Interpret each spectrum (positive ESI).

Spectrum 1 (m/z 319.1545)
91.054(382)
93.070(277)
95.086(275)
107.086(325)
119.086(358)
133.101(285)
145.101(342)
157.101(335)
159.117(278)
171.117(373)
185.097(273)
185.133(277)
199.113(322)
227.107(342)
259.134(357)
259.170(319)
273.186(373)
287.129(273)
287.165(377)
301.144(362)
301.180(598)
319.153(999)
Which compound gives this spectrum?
Composition C18H23O5+; not identified further. Observed at 8.6 min.
Assigned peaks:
- 91.054 = C7H7+
- 93.070 = C7H9+
- 95.086 = C7H11+
- 107.086 = C8H11+
- 119.086 = C9H11+
- 133.101 = C10H13+ loss of C8H10O5
- 145.101 = C11H13+ loss of C7H10O5
- 157.101 = C12H13+ loss of C6H10O5
- 159.117 = C12H15+ loss of C6H8O5
- 171.117 = C13H15+ loss of C5H8O5
- 185.097 = C13H13O+ loss of C5H10O4
- 185.133 = C14H17+ loss of C4H6O5
- 199.113 = C14H15O+ loss of C4H8O4
- 227.107 = C15H15O2+ loss of C3H8O3
- 259.134 = C16H19O3+ loss of C2H4O2
- 301.144 = C18H21O4+ loss of H2O
- 319.153 = precursor

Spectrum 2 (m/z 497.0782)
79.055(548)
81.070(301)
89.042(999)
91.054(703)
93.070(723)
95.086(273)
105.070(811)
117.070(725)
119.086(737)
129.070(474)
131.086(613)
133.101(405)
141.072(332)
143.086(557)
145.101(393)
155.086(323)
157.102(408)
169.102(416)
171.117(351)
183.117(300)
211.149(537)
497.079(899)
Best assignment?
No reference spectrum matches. No formula scored well. Small ions: 171.117 C13H15+, 169.102 C13H13+, 157.102 C12H13+, 155.086 C12H11+, 145.101 C11H13+, 143.086 C11H11+, 133.101 C10H13+, 131.086 C10H11+, 129.070 C10H9+, 119.086 C9H11+, 117.070 C9H9+, 105.070 C8H9+, 95.086 C7H11+, 93.070 C7H9+, 91.054 C7H7+, 81.070 C6H9+, 79.055 C6H7+. Observed at 8.7 min.

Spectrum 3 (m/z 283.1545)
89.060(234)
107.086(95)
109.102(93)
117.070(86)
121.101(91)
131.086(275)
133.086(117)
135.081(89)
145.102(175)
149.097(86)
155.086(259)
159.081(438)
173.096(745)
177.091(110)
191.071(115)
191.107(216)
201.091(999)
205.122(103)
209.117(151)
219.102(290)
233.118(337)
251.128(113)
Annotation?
Ion C15H23O5+, likely [M+H]+ of C15H22O5; structure open. Observed at 8.8 min.
Assigned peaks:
- 89.060 = C4H9O2+ loss of C11H14O3
- 107.086 = C8H11+ loss of C7H12O5
- 109.102 = C8H13+ loss of C7H10O5
- 117.070 = C9H9+ loss of C6H14O5
- 121.101 = C9H13+ loss of C6H10O5
- 131.086 = C10H11+ loss of C5H12O5
- 133.086 = C6H13O3+ loss of C9H10O2
- 135.081 = C9H11O+ loss of C6H12O4
- 145.102 = C11H13+ loss of C4H10O5
- 149.097 = C10H13O+ loss of C5H10O4
- 155.086 = C12H11+ loss of C3H12O5
- 173.096 = C12H13O+ loss of C3H10O4
- 177.091 = C11H13O2+ loss of C4H10O3
- 191.107 = C12H15O2+ loss of C3H8O3
- 201.091 = C13H13O2+ loss of C2H10O3
- 205.122 = C13H17O2+ loss of C2H6O3
- 209.117 = C12H17O3+ loss of C3H6O2
- 219.102 = C13H15O3+ loss of C2H8O2
- 233.118 = C14H17O3+ loss of CH6O2
- 251.128 = C14H19O4+ loss of CH4O

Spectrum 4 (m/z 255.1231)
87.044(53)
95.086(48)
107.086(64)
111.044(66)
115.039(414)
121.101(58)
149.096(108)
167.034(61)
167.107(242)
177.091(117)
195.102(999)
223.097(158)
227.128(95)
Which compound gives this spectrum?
Ion C13H19O5+, likely [M+H]+ of C13H18O5; structure open. Observed at 8.9 min.
Assigned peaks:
- 87.044 = C4H7O2+ loss of C9H12O3
- 95.086 = C7H11+ loss of C6H8O5
- 107.086 = C8H11+ loss of C5H8O5
- 111.044 = C6H7O2+ loss of C7H12O3
- 115.039 = C5H7O3+ loss of C8H12O2
- 121.101 = C9H13+ loss of C4H6O5
- 149.096 = C10H13O+ loss of C3H6O4
- 167.034 = C8H7O4+ loss of C5H12O
- 167.107 = C10H15O2+ loss of C3H4O3
- 177.091 = C11H13O2+ loss of C2H6O3
- 195.102 = C11H15O3+ loss of C2H4O2
- 223.097 = C12H15O4+ loss of CH4O
- 227.128 = C12H19O4+ loss of CO

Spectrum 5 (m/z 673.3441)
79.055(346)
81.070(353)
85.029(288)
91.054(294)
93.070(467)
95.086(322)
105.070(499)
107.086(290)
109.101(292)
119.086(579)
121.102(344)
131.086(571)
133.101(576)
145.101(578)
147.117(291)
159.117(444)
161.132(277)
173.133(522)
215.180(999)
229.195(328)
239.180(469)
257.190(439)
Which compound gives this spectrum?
Ion formula probably C33H53O14+. Observed at 9.1 min.
Assigned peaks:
- 79.055 = C6H7+
- 81.070 = C6H9+
- 85.029 = C4H5O2+
- 91.054 = C7H7+
- 93.070 = C7H9+
- 95.086 = C7H11+
- 105.070 = C8H9+
- 107.086 = C8H11+
- 109.101 = C8H13+
- 119.086 = C9H11+
- 121.102 = C9H13+
- 131.086 = C10H11+
- 133.101 = C10H13+
- 145.101 = C11H13+
- 147.117 = C11H15+
- 159.117 = C12H15+
- 161.132 = C12H17+
- 173.133 = C13H17+
- 215.180 = C16H23+
- 229.195 = C17H25+
- 239.180 = C18H23+
- 257.190 = C18H25O+

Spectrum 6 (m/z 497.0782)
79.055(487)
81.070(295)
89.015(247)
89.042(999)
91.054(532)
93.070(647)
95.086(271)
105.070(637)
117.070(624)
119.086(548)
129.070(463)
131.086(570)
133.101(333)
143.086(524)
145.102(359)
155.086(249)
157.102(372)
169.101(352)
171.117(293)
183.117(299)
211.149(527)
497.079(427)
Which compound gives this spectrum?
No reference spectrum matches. No formula scored well. Small ions: 171.117 C13H15+, 169.101 C13H13+, 157.102 C12H13+, 155.086 C12H11+, 145.102 C11H13+, 143.086 C11H11+, 133.101 C10H13+, 131.086 C10H11+, 129.070 C10H9+, 119.086 C9H11+, 117.070 C9H9+, 105.070 C8H9+, 95.086 C7H11+, 93.070 C7H9+, 91.054 C7H7+, 81.070 C6H9+, 79.055 C6H7+. Observed at 9.2 min.

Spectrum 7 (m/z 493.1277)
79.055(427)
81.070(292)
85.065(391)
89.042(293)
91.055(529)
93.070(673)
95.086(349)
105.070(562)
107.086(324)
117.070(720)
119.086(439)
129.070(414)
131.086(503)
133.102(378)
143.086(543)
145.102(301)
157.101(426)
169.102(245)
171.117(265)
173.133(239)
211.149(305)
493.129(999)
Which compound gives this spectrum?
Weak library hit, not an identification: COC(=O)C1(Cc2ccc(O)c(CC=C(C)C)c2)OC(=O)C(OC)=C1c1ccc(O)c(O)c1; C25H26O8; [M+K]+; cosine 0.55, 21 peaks. Candidate ion formulas, none certain: C22H25N2O9S+ (score 0.15, explains 100%); C30H21O7+ (score 0.10, explains 96%). Small ions: 173.133 C13H17+, 171.117 C13H15+, 169.102 C13H13+, 157.101 C12H13+, 145.102 C11H13+, 143.086 C11H11+, 133.102 C10H13+, 131.086 C10H11+, 129.070 C10H9+, 119.086 C9H11+, 117.070 C9H9+, 107.086 C8H11+, 105.070 C8H9+, 95.086 C7H11+, 93.070 C7H9+, 91.055 C7H7+, 85.065 C5H9O+, 81.070 C6H9+, 79.055 C6H7+. Observed at 9.2 min.

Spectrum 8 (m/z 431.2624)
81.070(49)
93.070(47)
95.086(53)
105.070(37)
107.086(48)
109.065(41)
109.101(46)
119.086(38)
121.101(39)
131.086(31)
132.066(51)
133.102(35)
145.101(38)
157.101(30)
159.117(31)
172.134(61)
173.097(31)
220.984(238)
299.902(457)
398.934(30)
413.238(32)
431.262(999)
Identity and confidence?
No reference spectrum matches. No formula scored well. Small ions: 172.134 C9H18NO2+, 159.117 C12H15+, 157.101 C12H13+, 145.101 C11H13+, 133.102 C10H13+, 132.066 C5H10NO3+, 131.086 C10H11+, 121.101 C9H13+, 119.086 C9H11+, 109.101 C8H13+, 109.065 C7H9O+, 107.086 C8H11+, 105.070 C8H9+, 95.086 C7H11+, 93.070 C7H9+, 81.070 C6H9+. Observed at 9.2 min.

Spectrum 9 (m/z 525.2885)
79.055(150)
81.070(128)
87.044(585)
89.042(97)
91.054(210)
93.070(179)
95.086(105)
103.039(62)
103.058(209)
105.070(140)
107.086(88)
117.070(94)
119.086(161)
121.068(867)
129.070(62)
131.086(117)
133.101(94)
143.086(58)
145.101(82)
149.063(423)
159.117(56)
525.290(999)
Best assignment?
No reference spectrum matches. Candidate ion formulas, none certain: C28H45O7S+ (score 0.78, explains 100%). If right, neutral C28H44O7S, [M+H]+. If C28H45O7S+: fragment formulas: 159.117 C12H15+, 149.063 C6H13O2S+, 145.101 C11H13+, 143.086 C11H11+, 133.101 C10H13+, 131.086 C10H11+, 129.070 C10H9+, 121.068 C5H13OS+, 119.086 C9H11+, 117.070 C9H9+, 107.086 C8H11+, 105.070 C8H9+, 103.058 C5H11S+, 103.039 C4H7O3+, 95.086 C7H11+, 93.070 C7H9+, 91.054 C7H7+, 89.042 C4H9S+, 87.044 C4H7O2+, 81.070 C6H9+, 79.055 C6H7+. Observed at 9.6 min.

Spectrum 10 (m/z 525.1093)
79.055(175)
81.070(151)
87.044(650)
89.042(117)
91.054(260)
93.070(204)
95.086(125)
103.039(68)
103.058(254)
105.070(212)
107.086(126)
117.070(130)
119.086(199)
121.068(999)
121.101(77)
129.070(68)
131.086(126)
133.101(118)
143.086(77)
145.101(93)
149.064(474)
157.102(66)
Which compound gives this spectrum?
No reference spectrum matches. No formula scored well. Small ions: 157.102 C12H13+, 145.101 C11H13+, 143.086 C11H11+, 133.101 C10H13+, 131.086 C10H11+, 129.070 C10H9+, 121.101 C9H13+, 119.086 C9H11+, 117.070 C9H9+, 107.086 C8H11+, 105.070 C8H9+, 103.039 C4H7O3+, 95.086 C7H11+, 93.070 C7H9+, 91.054 C7H7+, 87.044 C4H7O2+, 81.070 C6H9+, 79.055 C6H7+. Observed at 9.6 min.

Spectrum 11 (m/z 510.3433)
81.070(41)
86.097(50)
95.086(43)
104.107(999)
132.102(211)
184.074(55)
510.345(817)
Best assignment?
[M+H]+ of C28H47NO7; probably LDGCC 18:4, CCC=CCC=CCC=CCC=CCCCCC(=O)OCC(O)COC(OCC[N+](C)(C)C)C(=O)[O-] or a near isomer. Observed at 9.8 min.
Assigned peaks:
- 81.070 = C6H9+
- 86.097 = C5H12N+
- 95.086 = C7H11+
- 104.107 = C5H14NO+
- 132.102 = C6H14NO2+
- 510.345 = precursor

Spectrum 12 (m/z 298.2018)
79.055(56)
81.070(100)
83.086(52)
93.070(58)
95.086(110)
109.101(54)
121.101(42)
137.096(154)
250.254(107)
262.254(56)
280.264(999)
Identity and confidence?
Ion formula probably C16H28NO4+. Much of the strong signal is not assigned to this ion. Observed at 9.8 min.

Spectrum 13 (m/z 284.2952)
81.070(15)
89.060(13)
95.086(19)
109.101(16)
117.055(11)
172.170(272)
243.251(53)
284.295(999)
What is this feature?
Ion C18H38NO+, likely [M+H]+ of C18H37NO; structure open. This scan alone may not settle the call. Observed at 9.9 min.
Assigned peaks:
- 81.070 = C6H9+
- 95.086 = C7H11+ loss of C11H27NO
- 109.101 = C8H13+ loss of C10H25NO
- 172.170 = C10H22NO+ loss of C8H16
- 284.295 = precursor
Ranked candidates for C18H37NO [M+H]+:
- 8-methyl-N-octylnonanamide, CCCCCCCCNC(=O)CCCCCCC(C)C (0.08)
- N-(6-methylheptyl)decanamide, CCCCCCCCCC(=O)NCCCCCC(C)C (0.07)
- Dodecanamide, N-hexyl-, CCCCCCCCCCCC(=O)NCCCCCC (0.05)
- other (0.80)

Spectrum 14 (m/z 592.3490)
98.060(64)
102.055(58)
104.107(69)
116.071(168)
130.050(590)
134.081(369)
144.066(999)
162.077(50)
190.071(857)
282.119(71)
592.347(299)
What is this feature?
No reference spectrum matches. Candidate ion formulas, none certain: C32H50NO9+ (score 0.86, explains 100%). If C32H50NO9+: assigned ions: 282.119 C10H20NO8+, 190.071 C7H12NO5+, 162.077 C6H12NO4+. Observed at 10.0 min.

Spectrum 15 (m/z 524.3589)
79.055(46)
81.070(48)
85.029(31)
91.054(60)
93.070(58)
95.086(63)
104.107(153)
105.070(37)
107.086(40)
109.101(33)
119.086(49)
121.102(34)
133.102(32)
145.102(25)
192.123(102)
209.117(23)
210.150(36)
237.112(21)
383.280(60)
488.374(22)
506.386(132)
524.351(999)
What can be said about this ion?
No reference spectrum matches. No formula scored well. Small ions: 133.102 C10H13+, 121.102 C9H13+, 119.086 C9H11+, 109.101 C8H13+, 107.086 C8H11+, 105.070 C8H9+, 104.107 C5H14NO+, 95.086 C7H11+, 93.070 C7H9+, 91.054 C7H7+, 85.029 C4H5O2+, 81.070 C6H9+, 79.055 C6H7+. Observed at 10.1 min.

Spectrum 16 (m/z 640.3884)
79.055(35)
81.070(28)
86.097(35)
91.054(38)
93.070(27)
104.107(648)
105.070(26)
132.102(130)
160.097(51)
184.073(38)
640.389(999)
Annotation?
Ion formula probably C28H59NNaO13+. This ion alone may not settle the call. Observed at 10.1 min.
Assigned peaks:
- 79.055 = C6H7+
- 81.070 = C6H9+
- 86.097 = C5H12N+
- 91.054 = C7H7+
- 93.070 = C7H9+
- 104.107 = C5H14NO+
- 105.070 = C8H9+
- 132.102 = C6H14NO2+
- 160.097 = C7H14NO3+
- 640.389 = precursor

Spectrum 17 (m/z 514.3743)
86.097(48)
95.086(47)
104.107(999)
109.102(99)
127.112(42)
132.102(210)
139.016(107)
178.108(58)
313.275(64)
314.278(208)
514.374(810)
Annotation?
Tentatively LDGCC 18:2, CCCCCC=CCC=CCCCCCCCC(=O)OCC(O)COC(OCC[N+](C)(C)C)C(=O)[O-] or a related isomer (C28H51NO7, [M+H]+). Observed at 10.2 min.
Assigned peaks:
- 86.097 = C5H12N+
- 95.086 = C7H11+
- 104.107 = C5H14NO+
- 109.102 = C8H13+
- 127.112 = C8H15O+
- 132.102 = C6H14NO2+
- 178.108 = C7H16NO4+
- 313.275 = C19H37O3+
- 514.374 = precursor
Ranked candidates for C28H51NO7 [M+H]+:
- LDGCC 18:2, CCCCCC=CCC=CCCCCCCCC(=O)OCC(O)COC(OCC[N+](C)(C)C)C(=O)[O-] (0.10)
- other (0.90)

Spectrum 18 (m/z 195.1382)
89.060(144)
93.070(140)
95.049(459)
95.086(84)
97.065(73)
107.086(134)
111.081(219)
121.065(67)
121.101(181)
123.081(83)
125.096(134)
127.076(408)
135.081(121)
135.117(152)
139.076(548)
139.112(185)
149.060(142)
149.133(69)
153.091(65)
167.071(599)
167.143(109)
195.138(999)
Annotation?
Ion C12H19O2+, likely [M+H]+ of C12H18O2; structure open. Observed at 10.2 min.
Assigned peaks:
- 93.070 = C7H9+ loss of C5H10O2
- 95.049 = C6H7O+ loss of C6H12O
- 95.086 = C7H11+ loss of C5H8O2
- 97.065 = C6H9O+ loss of C6H10O
- 107.086 = C8H11+ loss of C4H8O2
- 111.081 = C7H11O+ loss of C5H8O
- 121.065 = C8H9O+ loss of C4H10O
- 121.101 = C9H13+ loss of C3H6O2
- 123.081 = C8H11O+ loss of C4H8O
- 125.096 = C8H13O+ loss of C4H6O
- 127.076 = C7H11O2+ loss of C5H8
- 135.081 = C9H11O+ loss of C3H8O
- 135.117 = C10H15+ loss of C2H4O2
- 139.076 = C8H11O2+ loss of C4H8
- 139.112 = C9H15O+ loss of C3H4O
- 149.133 = C11H17+ loss of CH2O2
- 153.091 = C9H13O2+ loss of C3H6
- 167.143 = C11H19O+ loss of CO
- 195.138 = precursor

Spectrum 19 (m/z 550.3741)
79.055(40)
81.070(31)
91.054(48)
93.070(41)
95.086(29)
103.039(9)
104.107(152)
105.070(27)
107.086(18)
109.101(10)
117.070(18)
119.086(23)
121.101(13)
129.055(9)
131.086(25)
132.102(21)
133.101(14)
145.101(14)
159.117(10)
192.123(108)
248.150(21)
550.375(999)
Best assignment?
Ion formula probably C31H52NO7+. Observed at 10.3 min.
Assigned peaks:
- 79.055 = C6H7+
- 81.070 = C6H9+
- 91.054 = C7H7+
- 93.070 = C7H9+
- 95.086 = C7H11+
- 103.039 = C4H7O3+
- 104.107 = C5H14NO+
- 105.070 = C8H9+
- 107.086 = C8H11+
- 109.101 = C8H13+
- 117.070 = C9H9+
- 119.086 = C9H11+
- 121.101 = C9H13+
- 129.055 = C6H9O3+
- 131.086 = C10H11+
- 132.102 = C6H14NO2+
- 133.101 = C10H13+
- 145.101 = C11H13+
- 159.117 = C12H15+
- 192.123 = C8H18NO4+
- 248.150 = C11H22NO5+
- 550.375 = precursor

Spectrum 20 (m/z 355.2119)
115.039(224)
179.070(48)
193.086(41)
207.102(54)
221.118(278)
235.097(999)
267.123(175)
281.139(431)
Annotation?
Ion formula probably C19H31O6+. This ion alone may not settle the call. Observed at 10.3 min.
Assigned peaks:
- 115.039 = C5H7O3+
- 179.070 = C10H11O3+ loss of C9H20O3
- 193.086 = C11H13O3+ loss of C8H18O3
- 207.102 = C12H15O3+ loss of C7H16O3
- 221.118 = C13H17O3+ loss of C6H14O3
- 267.123 = C14H19O5+ loss of C5H12O
- 281.139 = C15H21O5+ loss of C4H10O

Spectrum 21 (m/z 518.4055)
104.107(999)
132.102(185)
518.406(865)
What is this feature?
Tentatively LDGCC 18:0, CCCCCCCCCCCCCCCCCC(=O)OCC(O)COC(OCC[N+](C)(C)C)C(=O)[O-] or a related isomer (C28H55NO7, [M+H]+). Observed at 10.3 min.
Assigned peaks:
- 104.107 = C5H14NO+
- 132.102 = C6H14NO2+
- 518.406 = precursor
Ranked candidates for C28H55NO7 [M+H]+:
- LDGCC 18:0, CCCCCCCCCCCCCCCCCC(=O)OCC(O)COC(OCC[N+](C)(C)C)C(=O)[O-] (0.61)
- other (0.39)

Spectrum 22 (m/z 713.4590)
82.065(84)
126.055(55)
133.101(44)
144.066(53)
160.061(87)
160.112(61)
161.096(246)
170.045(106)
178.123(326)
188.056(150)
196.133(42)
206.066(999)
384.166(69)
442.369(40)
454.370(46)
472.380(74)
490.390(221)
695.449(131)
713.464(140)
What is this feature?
Ion formula probably C37H65N2O11+. Observed at 10.4 min.
Assigned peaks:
- 82.065 = C5H8N+
- 126.055 = C6H8NO2+
- 133.101 = C10H13+
- 144.066 = C6H10NO3+
- 160.061 = C6H10NO4+
- 160.112 = C11H14N+
- 161.096 = C11H13O+
- 170.045 = C7H8NO4+
- 178.123 = C11H16NO+
- 188.056 = C7H10NO5+
- 196.133 = C11H18NO2+
- 206.066 = C7H12NO6+
- 384.166 = C18H26NO8+
- 442.369 = C29H48NO2+
- 454.370 = C30H48NO2+
- 472.380 = C30H50NO3+
- 490.390 = C30H52NO4+
- 695.449 = C37H63N2O10+ loss of H2O
- 713.464 = precursor

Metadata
Source given for the study: environmental samples
Mass spectrometer: Q Exactive
Material: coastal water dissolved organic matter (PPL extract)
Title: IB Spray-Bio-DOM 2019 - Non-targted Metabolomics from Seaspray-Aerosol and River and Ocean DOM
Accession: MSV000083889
